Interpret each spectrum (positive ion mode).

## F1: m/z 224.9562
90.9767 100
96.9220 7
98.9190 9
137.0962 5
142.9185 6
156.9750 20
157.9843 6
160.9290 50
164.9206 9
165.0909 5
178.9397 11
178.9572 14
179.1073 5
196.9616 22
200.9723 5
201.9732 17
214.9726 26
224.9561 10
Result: Reads as inorganic or metal-containing ion. Estimated probability 0.80. Observed at 0.6 min.

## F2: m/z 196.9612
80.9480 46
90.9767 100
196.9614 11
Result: Reads as inorganic or metal-containing ion. Estimated probability 0.80. Observed at 0.6 min.

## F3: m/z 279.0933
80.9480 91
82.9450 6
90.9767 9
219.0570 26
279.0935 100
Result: Best ion formula, uncertain: C18H16OP+. This scan alone may not settle the call. Some main peaks are unassigned, so the spectrum may be mixed. Observed at 0.6 min.

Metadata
Source given for the study: environmental samples
Instrument: Q Exactive
Extract: solid phase extraction (PPL), methanol
Method: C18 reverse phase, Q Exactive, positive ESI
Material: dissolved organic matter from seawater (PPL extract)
Title: Lab ETNP 2017 and 2018
Tags: DOM, marine metabolomes
